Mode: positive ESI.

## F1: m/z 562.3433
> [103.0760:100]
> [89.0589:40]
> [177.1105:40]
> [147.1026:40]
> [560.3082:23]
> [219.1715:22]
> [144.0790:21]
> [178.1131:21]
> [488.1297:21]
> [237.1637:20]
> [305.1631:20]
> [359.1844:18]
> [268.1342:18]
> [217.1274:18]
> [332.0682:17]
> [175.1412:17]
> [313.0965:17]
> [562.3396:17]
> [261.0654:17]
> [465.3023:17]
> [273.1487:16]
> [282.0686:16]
Fragments with one fitting formula: 89.0589 C4H9O2+. Commonly read as 89.0589 (polyethylene glycol unit), though other structures fit. No confident formula. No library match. tR 4.4 min.

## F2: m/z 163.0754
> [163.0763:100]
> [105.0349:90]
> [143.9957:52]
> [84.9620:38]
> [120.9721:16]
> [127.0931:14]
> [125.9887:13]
C10H11O2+; most likely C10H10O2 as [M+H]+. No structure assigned. tR 4.1 min.

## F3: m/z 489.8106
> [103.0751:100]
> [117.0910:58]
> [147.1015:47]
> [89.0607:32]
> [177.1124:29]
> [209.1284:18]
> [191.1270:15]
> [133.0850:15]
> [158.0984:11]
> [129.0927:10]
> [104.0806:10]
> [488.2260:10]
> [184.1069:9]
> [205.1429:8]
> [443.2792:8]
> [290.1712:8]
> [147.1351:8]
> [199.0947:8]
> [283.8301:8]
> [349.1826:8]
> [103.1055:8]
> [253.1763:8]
Fragments with one fitting formula: 129.0927 C7H13O2+, 89.0607 C4H9O2+. Commonly read as 89.0607 (polyethylene glycol unit), though other structures fit. No confident formula. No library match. tR 4.4 min.

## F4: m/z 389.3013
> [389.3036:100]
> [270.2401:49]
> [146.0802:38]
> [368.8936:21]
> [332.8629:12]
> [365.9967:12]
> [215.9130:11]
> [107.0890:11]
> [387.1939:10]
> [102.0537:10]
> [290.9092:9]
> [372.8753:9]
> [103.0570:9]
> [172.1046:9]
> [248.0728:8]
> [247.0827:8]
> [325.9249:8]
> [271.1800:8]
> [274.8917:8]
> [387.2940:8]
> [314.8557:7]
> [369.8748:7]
Fragments with one fitting formula: 146.0802 C6H12NO3+, 102.0537 C4H8NO2+. No confident formula. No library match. tR 4.4 min.

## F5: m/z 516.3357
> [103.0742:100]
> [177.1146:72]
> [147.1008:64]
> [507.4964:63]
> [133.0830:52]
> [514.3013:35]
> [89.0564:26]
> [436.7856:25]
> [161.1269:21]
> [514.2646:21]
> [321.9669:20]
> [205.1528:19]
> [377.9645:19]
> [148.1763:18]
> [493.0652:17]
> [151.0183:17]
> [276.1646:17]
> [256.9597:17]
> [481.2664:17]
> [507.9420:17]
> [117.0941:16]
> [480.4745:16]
No confident formula. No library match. tR 4.3 min.

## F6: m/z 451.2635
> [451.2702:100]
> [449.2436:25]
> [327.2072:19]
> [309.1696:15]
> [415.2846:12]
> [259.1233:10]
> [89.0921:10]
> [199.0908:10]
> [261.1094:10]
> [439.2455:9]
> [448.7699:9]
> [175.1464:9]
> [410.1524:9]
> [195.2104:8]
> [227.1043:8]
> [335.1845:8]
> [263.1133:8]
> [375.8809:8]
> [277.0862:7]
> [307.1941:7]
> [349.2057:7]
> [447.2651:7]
Neutral losses: HCl to 415.2846. No confident formula. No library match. tR 4.1 min.

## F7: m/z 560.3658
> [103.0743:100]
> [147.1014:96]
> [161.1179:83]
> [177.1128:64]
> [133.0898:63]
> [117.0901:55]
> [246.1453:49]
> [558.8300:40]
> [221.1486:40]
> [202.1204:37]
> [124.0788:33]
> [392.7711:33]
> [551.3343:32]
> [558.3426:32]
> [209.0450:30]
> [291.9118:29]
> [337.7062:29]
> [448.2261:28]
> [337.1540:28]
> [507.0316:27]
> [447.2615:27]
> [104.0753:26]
Tentative composition C25H54NO12+. (p = 0.58). tR 4.4 min.
Candidates for C25H53NO12 [M+H]+, with the chance of each: 0.38 COCCOCCOCCOCCOCCOCCOCCOCCOCCOCCOCCOCCN; 0.62 other
Assigned peaks: 103.0743: C5H11O2+; 117.0901: C6H13O2+; 147.1014: C7H15O3+; 161.1179: C8H17O3+; 177.1128: C8H17O4+; 209.0450: C10H9O5+; 447.2615: C22H39O9+

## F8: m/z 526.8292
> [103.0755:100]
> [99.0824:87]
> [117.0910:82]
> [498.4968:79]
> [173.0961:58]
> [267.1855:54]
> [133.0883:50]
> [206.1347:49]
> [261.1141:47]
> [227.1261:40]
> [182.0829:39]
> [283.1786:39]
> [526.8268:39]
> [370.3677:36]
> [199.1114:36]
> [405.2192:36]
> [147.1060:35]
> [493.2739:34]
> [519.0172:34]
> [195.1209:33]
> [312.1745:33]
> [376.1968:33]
Fragments with one fitting formula: 99.0824 C6H11O+. No confident formula. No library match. tR 4.3 min.

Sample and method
Source: Homo sapiens
Acquired on: maXis
Material: facial skin swab
Extract: ethanol-water 1:1
Clinical group: healthy
Method: C18 reverse phase, ESI positive, maXis
Project: Shiseido skin samples
Accession: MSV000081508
